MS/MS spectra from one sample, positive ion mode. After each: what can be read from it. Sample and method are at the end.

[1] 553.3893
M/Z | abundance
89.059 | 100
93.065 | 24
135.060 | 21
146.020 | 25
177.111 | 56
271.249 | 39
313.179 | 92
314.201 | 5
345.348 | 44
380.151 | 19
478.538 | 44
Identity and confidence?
[M+Na]+ of C33H54O5; a weak lead is vitamin e succinate, Cc1c(C)c2c(c(C)c1OC(=O)CCC(=O)O)CCC(C)(CCCC(C)CCCC(C)CCCC(C)C)O2 or something close to it. This scan alone may not settle the call. Confidence 0.64. tR 10.3 min.
Ranked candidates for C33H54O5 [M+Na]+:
vitamin e succinate, Cc1c(C)c2c(c(C)c1OC(=O)CCC(=O)O)CCC(C)(CCCC(C)CCCC(C)CCCC(C)C)O2, p=0.64
none of these, p=0.36

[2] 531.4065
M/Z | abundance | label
55.017 | 17 | C3H3O+
55.054 | 15 | C4H7+
57.070 | 100 | C4H9+
69.068 | 14 | 
71.084 | 38 | 
73.028 | 62 | C3H5O2+
73.051 | 1 | 
74.030 | 4 | 
77.007 | 3 | 
83.085 | 15 | C6H11+
85.101 | 29 | C6H13+
89.004 | 5 | 
95.084 | 7 | 
97.099 | 3 | 
105.000 | 95 | C3H5O2S+
105.068 | 9 | 
106.000 | 10 | 
106.998 | 10 | C2H3O5+
107.084 | 3 | 
111.116 | 10 | C8H15+
129.035 | 8 | 
147.114 | 7 | 
155.143 | 5 | C10H19O+
179.142 | 9 | 
400.426 | 2 | 
What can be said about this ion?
Likely CCCCCCCCCCCCOC(=O)CCSCCC(=O)OCCCCCCC(O)CCCCC or a close isomer (C30H58O5S, [M+H]+). Confidence 0.84. tR 10.2 min.
Ranked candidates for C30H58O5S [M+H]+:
Didodecyl 3,3'-sulphinylbispropionate, CCCCCCCCCCCCOC(=O)CC[S+]([O-])CCC(=O)OCCCCCCCCCCCC, p=0.30
CCCCCCCCCCCCOC(=O)CCSCCC(=O)OCCCCCCC(O)CCCCC, p=0.05
CCCCCCCCCCCCOC(=O)CCSCC(O)C(=O)OCCCCCCCCCCCC, p=0.04
CC(C)CCCCCCCCCOC(=O)CC[S+]([O-])CCC(=O)OCCCCCCCCCC(C)C (in silico), p=0.03
CCCCCCCCCCCCOC(=O)CCSCCC(=O)OCCCCCCCCCCCCO (in silico), p=0.03
none of these, p=0.55

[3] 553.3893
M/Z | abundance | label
89.061 | 6 | 
133.084 | 2 | 
152.150 | 6 | 
159.082 | 6 | 
239.149 | 6 | 
263.198 | 5 | C15H28NaO2+
265.162 | 4 | 
313.180 | 100 | C15H30NaO3S+
313.271 | 1 | 
314.184 | 17 | 
314.384 | 2 | 
315.183 | 7 | 
315.211 | 2 | 
371.224 | 3 | 
443.199 | 2 | 
553.389 | 87 | C30H58NaO5S+ precursor
Which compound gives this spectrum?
Tentative composition C30H58NaO5S+. Confidence 0.71. tR 10.2 min.
Ranked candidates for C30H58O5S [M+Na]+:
Didodecyl 3,3'-sulphinylbispropionate, CCCCCCCCCCCCOC(=O)CC[S+]([O-])CCC(=O)OCCCCCCCCCCCC, p=0.20
none of these, p=0.80

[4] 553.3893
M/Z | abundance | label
57.070 | 58 | C4H9+
72.089 | 77 | 
83.085 | 48 | C6H11+
85.101 | 91 | C6H13+
89.059 | 14 | 
95.084 | 30 | 
97.101 | 32 | C7H13+
111.043 | 92 | C6H7O2+
111.082 | 2 | 
114.060 | 28 | 
121.101 | 67 | C9H13+
123.042 | 4 | 
129.090 | 25 | C7H13O2+
144.990 | 62 | 
145.101 | 17 | C11H13+
215.090 | 5 | C8H16NaO5+
271.227 | 42 | C16H31O3+
272.252 | 78 | 
282.280 | 51 | 
283.256 | 21 | 
313.181 | 100 | C20H25O3+
326.107 | 4 | 
405.210 | 21 | 
Which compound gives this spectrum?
[M+Na]+ of C33H54O5; a weak lead is vitamin e succinate, Cc1c(C)c2c(c(C)c1OC(=O)CCC(=O)O)CCC(C)(CCCC(C)CCCC(C)CCCC(C)C)O2 or something close to it. This scan alone may not settle the call. Confidence 0.59. tR 10.2 min.
Ranked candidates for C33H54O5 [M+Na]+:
vitamin e succinate, Cc1c(C)c2c(c(C)c1OC(=O)CCC(=O)O)CCC(C)(CCCC(C)CCCC(C)CCCC(C)C)O2, p=0.59
none of these, p=0.41

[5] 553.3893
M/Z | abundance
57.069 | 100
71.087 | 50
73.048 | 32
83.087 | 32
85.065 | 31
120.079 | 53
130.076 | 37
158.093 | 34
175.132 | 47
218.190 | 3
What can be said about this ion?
Low-mass fragments fit 85.065 C5H9O+, 57.069 C4H9+. tR 10.2 min.

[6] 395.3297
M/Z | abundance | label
55.054 | 10 | C4H7+
56.059 | 6 | 
59.077 | 6 | 
69.070 | 100 | C5H9+
70.071 | 14 | 
81.068 | 6 | 
105.070 | 2 | 
119.086 | 10 | C9H11+
131.089 | 9 | 
133.099 | 4 | 
143.084 | 11 | 
145.101 | 2 | 
155.088 | 1 | 
157.100 | 12 | C12H13+
163.098 | 5 | 
163.117 | 1 | 
164.121 | 7 | 
168.091 | 11 | 
170.103 | 6 | 
185.130 | 5 | 
209.129 | 8 | 
213.167 | 3 | 
224.150 | 6 | 
Identity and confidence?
Tentative composition C28H43O+. Confidence 0.51. tR 10.2 min.
Ranked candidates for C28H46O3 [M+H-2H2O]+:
C=C(CCC(C)C1CCC2C3C(O)C4OC45CC(O)CCC5(C)C3CCC12C)C(C)C, p=0.11
24-methylene-cholest-5-en-3beta,7beta,19-triol, C=C(CCC(C)C1CCC2C3C(O)C=C4CC(O)CCC4(CO)C3CCC12C)C(C)C, p=0.05
none of these, p=0.84

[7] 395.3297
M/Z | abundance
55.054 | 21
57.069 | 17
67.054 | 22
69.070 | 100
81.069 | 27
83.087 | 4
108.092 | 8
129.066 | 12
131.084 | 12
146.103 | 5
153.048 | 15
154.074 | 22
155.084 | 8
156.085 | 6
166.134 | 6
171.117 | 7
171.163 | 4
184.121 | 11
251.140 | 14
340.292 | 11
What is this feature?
Candidate ion formulas, none certain: C28H43O+ (37% of fragment height). Low-mass fragments fit 171.117 C13H15+, 166.134 C9H16N3+, 81.069 C6H9+, 69.070 C5H9+, 67.054 C5H7+, 55.054 C4H7+. tR 10.2 min.

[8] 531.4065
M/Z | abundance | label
55.019 | 23 | 
57.070 | 9 | C4H9+
58.073 | 18 | 
69.070 | 29 | C5H9+
71.085 | 39 | C5H11+
73.029 | 51 | C3H5O2+
77.006 | 7 | C2H5OS+
79.053 | 20 | 
83.086 | 14 | C6H11+
85.101 | 22 | C6H13+
97.100 | 11 | C7H13+
98.106 | 9 | 
105.001 | 100 | C3H5O2S+
106.003 | 3 | 
106.998 | 18 | C2H3O5+
109.104 | 7 | 
111.116 | 39 | C8H15+
123.011 | 11 | C3H7O3S+
125.132 | 14 | C9H17+
159.009 | 15 | 
171.081 | 5 | C12H11O+
177.024 | 20 | 
209.114 | 19 | 
227.202 | 7 | C14H27O2+
244.177 | 20 | 
255.173 | 16 | C18H23O+
273.191 | 22 | 
291.199 | 16 | C15H31O3S+
319.240 | 6 | 
345.211 | 20 | 
346.211 | 26 | 
419.233 | 12 | 
450.370 | 4 | 
483.500 | 9 | 
515.409 | 5 | 
531.403 | 31 | C30H59O5S+ precursor
Which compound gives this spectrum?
Likely CCCCCCCCCCCCOC(=O)CCSCCC(=O)OCCCCCCC(O)CCCCC or a close isomer (C30H58O5S, [M+H]+). Confidence 0.72. tR 10.3 min.
Ranked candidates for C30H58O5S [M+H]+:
Didodecyl 3,3'-sulphinylbispropionate, CCCCCCCCCCCCOC(=O)CC[S+]([O-])CCC(=O)OCCCCCCCCCCCC, p=0.29
CCCCCCCCCCCCOC(=O)CCSCCC(=O)OCCCCCCC(O)CCCCC, p=0.21
none of these, p=0.50

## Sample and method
Organism: Tunicata
MS platform: 6545 Q-TOF LC/MS
Preparation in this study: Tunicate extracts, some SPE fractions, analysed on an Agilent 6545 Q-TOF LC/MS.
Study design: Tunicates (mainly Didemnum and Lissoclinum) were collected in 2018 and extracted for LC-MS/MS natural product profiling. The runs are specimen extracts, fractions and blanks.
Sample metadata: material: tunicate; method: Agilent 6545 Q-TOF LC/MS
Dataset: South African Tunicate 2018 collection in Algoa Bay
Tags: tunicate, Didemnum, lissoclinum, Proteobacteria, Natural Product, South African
